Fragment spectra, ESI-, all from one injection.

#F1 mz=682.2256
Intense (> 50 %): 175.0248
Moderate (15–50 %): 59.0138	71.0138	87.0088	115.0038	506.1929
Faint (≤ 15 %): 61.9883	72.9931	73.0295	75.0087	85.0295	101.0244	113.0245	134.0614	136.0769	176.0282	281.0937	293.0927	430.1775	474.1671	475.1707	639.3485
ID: Tentative composition C33H36N3O13-. CE 27.5.
Fragment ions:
506.1929 C27H28N3O7-
474.1671 C26H24N3O6-
430.1775 C25H24N3O4-
175.0248 C6H7O6-
136.0769 C8H10NO-
115.0038 C4H3O4-
87.0088 C3H3O3-
71.0138 C3H3O2-
59.0138 C2H3O2-

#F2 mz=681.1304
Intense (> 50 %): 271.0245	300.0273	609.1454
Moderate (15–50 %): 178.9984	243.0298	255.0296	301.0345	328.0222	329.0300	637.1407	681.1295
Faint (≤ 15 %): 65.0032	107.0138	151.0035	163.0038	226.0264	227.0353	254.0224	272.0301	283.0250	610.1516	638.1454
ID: Likely formula C29H30O19 ([M-H]-, ion C29H29O19-). Class: Flavonoids. CE 27.5.
Fragment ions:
681.1295 C29H29O19- (precursor)
637.1407 C28H29O17-
609.1454 C27H29O16-
329.0300 C16H9O8-
300.0273 C15H8O7-•
243.0298 C13H7O5-
227.0353 C13H7O4-

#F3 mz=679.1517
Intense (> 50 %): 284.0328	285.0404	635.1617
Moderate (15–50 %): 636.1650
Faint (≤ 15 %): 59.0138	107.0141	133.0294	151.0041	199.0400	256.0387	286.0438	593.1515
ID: Tentatively Luteolin 7-(6''-malonylneohesperidoside), CC1OC(OC2C(Oc3cc(O)c4c(=O)cc(-c5ccc(O)c(O)c5)oc4c3)OC(COC(=O)CC(=O)O)C(O)C2O)C(O)C(O)C1O or a related isomer (C30H32O18, [M-H]-). Class: Flavonoids. CE 27.5.
Structure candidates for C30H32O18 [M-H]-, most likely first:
Luteolin 7-(6''-malonylneohesperidoside), CC1OC(OC2C(Oc3cc(O)c4c(=O)cc(-c5ccc(O)c(O)c5)oc4c3)OC(COC(=O)CC(=O)O)C(O)C2O)C(O)C(O)C1O, p=0.21
not listed, p=0.79
Fragment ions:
635.1617 C29H31O16-
285.0404 C15H9O6-
284.0328 C15H8O6-•
133.0294 C8H5O2-
59.0138 C2H3O2-

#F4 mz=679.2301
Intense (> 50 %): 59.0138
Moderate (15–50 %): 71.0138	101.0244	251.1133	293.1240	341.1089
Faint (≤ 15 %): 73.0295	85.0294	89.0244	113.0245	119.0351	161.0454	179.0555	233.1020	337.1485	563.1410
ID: Tentative composition C25H43O21-. CE 27.5.
Fragment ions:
341.1089 C12H21O11-
293.1240 C12H21O8-
251.1133 C10H19O7-
161.0454 C6H9O5-
119.0351 C4H7O4-
113.0245 C5H5O3-
101.0244 C4H5O3-
89.0244 C3H5O3-
85.0294 C4H5O2-
73.0295 C3H5O2-
71.0138 C3H3O2-
59.0138 C2H3O2-

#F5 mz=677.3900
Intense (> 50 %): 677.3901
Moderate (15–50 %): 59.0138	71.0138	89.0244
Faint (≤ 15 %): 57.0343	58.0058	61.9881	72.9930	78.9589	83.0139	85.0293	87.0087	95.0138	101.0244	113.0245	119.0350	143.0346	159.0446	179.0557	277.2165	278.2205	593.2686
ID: Tentative composition C37H57O11-. CE 27.5.
Fragment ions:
677.3901 C37H57O11- (precursor)
119.0350 C4H7O4-
113.0245 C5H5O3-
101.0244 C4H5O3-
89.0244 C3H5O3-
85.0293 C4H5O2-
83.0139 C4H3O2-
72.9930 C2HO3-
71.0138 C3H3O2-
59.0138 C2H3O2-

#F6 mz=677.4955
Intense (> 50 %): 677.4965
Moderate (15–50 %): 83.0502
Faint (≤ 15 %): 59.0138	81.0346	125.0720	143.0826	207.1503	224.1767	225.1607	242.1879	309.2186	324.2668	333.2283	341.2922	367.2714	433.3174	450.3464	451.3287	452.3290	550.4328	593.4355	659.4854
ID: Tentative composition C36H65N6O6-. CE 27.5.
Fragment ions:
677.4965 C36H65N6O6- (precursor)
451.3287 C24H43N4O4-
450.3464 C24H44N5O3-
367.2714 C19H35N4O3-
341.2922 C18H37N4O2-
333.2283 C17H33O6-
225.1607 C12H21N2O2-
224.1767 C12H22N3O-
207.1503 C12H19N2O-
125.0720 C6H9N2O-
83.0502 C5H7O-
81.0346 C5H5O-

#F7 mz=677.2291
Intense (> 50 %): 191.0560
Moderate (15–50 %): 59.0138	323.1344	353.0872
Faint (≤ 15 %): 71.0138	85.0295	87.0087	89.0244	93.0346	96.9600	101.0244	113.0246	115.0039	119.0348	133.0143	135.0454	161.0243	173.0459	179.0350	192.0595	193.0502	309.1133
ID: Tentative composition C29H41O18-. CE 27.5.
Fragment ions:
323.1344 C13H23O9-
191.0560 C7H11O6-
179.0350 C9H7O4-
173.0459 C7H9O5-
135.0454 C8H7O2-
133.0143 C4H5O5-
119.0348 C4H7O4-
115.0039 C4H3O4-
101.0244 C4H5O3-
93.0346 C6H5O-
89.0244 C3H5O3-
85.0295 C4H5O2-
71.0138 C3H3O2-
59.0138 C2H3O2-

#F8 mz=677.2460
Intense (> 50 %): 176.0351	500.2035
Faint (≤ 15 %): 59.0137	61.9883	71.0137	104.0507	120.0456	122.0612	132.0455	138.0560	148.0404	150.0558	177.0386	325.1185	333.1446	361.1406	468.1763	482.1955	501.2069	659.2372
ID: By mass alone: 150.0558 C8H8NO2-, 59.0137 C2H3O2-. Formula: undetermined. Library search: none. CE 27.5.

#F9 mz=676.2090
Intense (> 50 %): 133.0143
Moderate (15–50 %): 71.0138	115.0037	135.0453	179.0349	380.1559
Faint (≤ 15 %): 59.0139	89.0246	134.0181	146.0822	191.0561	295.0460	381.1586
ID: Ranked ion formulas (unconfirmed): C28H38NO18- 0.81. If C28H38NO18-: main product ions: 380.1559 C15H26NO10-, 179.0349 C9H7O4-, 146.0822 C6H12NO3-, 135.0453 C8H7O2-, 133.0143 C4H5O5-, 115.0037 C4H3O4-, 71.0138 C3H3O2-. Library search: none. CE 27.5.

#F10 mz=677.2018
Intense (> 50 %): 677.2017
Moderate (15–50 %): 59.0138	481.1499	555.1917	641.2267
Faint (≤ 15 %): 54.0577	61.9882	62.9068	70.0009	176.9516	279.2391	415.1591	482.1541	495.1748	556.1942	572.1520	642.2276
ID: Mass differences fit HCl to 641.2267. By mass alone: 59.0138 C2H3O2-. Formula: undetermined. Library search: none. CE 27.5.

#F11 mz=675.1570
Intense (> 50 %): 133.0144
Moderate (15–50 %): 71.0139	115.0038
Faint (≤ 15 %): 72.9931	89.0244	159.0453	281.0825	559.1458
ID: Tentative composition C31H31O17-. CE 27.5.
Fragment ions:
559.1458 C27H27O13-
159.0453 C10H7O2-
133.0144 C4H5O5-
115.0038 C4H3O4-
72.9931 C2HO3-
71.0139 C3H3O2-

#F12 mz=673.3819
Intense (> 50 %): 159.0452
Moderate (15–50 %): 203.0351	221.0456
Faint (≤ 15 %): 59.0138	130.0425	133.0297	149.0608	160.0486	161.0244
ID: Ranked ion formulas (unconfirmed): C34H57O13- 0.63; C35H53N4O9- 0.14. If C34H57O13-: assigned ions: 221.0456 C11H9O5-, 203.0351 C11H7O4-, 161.0244 C9H5O3-, 159.0452 C10H7O2-. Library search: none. CE 27.5.

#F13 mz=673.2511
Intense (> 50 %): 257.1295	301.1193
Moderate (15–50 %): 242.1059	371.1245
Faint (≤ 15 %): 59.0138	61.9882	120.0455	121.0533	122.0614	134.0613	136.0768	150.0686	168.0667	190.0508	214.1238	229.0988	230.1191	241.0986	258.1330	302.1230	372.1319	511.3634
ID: By mass alone: 136.0768 C8H10NO-, 122.0614 C7H8NO-, 59.0138 C2H3O2-. Formula: undetermined. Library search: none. CE 27.5.

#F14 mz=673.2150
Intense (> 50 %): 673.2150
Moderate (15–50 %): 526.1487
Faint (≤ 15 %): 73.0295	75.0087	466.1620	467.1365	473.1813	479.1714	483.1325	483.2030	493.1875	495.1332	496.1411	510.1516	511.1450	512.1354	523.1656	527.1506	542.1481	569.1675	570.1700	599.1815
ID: By mass alone: 75.0087 C2H3O3-, 73.0295 C3H5O2-. Formula: undetermined. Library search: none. CE 27.5.

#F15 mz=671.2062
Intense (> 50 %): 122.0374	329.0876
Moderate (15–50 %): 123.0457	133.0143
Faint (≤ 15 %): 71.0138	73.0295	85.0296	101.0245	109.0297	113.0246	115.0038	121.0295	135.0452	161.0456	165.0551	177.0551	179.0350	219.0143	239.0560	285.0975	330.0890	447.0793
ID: By mass alone: 161.0456 C6H9O5-, 123.0457 C7H7O2-, 115.0038 C4H3O4-, 113.0246 C5H5O3-, 101.0245 C4H5O3-, 71.0138 C3H3O2-. Formula: undetermined. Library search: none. CE 27.5.

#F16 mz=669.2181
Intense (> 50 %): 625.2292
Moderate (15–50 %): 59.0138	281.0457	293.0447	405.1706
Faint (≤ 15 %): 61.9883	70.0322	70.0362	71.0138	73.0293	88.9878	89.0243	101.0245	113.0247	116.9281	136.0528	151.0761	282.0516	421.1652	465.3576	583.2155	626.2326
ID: Mass differences fit CO2 to 625.2292. By mass alone: 113.0247 C5H5O3-, 101.0245 C4H5O3-, 71.0138 C3H3O2-, 59.0138 C2H3O2-. Formula: undetermined. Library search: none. CE 27.5.

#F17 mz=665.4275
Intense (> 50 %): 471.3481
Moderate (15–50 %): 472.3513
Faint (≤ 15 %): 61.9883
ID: Tentative composition C37H61O10-. CE 27.5.
Fragment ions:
471.3481 C30H47O4-

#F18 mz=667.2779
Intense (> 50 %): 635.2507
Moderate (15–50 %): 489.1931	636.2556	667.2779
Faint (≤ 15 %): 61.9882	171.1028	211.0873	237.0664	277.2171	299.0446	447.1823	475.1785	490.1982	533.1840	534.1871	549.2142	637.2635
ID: Tentative composition C37H39N4O8-. CE 27.5.
Fragment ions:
667.2779 C37H39N4O8- (precursor)
635.2507 C36H35N4O7-
549.2142 C32H29N4O5-
533.1840 C31H25N4O5-
277.2171 C18H29O2-
211.0873 C13H11N2O-
171.1028 C9H15O3-

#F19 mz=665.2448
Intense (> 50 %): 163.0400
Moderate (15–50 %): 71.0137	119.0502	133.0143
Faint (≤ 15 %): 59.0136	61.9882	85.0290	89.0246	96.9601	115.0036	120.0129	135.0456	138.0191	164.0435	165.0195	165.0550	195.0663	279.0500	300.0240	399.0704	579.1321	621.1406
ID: Likely formula C32H42O15 ([M-H]-, ion C32H41O15-). CE 27.5.
Fragment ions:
163.0400 C9H7O3-
133.0143 C4H5O5-
119.0502 C8H7O-
115.0036 C4H3O4-
71.0137 C3H3O2-
59.0136 C2H3O2-

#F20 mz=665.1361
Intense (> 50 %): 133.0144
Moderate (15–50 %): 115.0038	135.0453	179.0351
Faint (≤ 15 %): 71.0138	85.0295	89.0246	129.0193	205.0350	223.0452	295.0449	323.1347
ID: Tentative composition C29H29O18-. CE 27.5.
Fragment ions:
179.0351 C9H7O4-
135.0453 C8H7O2-
133.0144 C4H5O5-
115.0038 C4H3O4-
85.0295 C4H5O2-
71.0138 C3H3O2-

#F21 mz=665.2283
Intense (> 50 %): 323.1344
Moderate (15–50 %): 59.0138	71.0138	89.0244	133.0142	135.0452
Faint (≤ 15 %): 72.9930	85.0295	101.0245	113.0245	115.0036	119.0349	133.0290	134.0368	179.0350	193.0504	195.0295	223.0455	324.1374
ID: By mass alone: 115.0036 C4H3O4-, 113.0245 C5H5O3-, 101.0245 C4H5O3-, 89.0244 C3H5O3-, 85.0295 C4H5O2-, 71.0138 C3H3O2-, 59.0138 C2H3O2-. Possible markers: 89.0244 (lactate). Formula: undetermined. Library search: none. CE 27.5.

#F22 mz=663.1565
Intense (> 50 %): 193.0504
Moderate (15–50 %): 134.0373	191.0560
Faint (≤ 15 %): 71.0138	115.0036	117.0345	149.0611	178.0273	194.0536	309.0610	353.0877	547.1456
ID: Likely formula C30H32O17 ([M-H]-, ion C30H31O17-). CE 27.5.
Fragment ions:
353.0877 C16H17O9-
193.0504 C10H9O4-
191.0560 C7H11O6-
149.0611 C9H9O2-
134.0373 C8H6O2-•
115.0036 C4H3O4-
71.0138 C3H3O2-

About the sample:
Source given for the study: Ficus carica
Mass spectrometer: Q Exactive
Project: Reference metabolome of Ficus carica, several tissues, redundant spectra removed
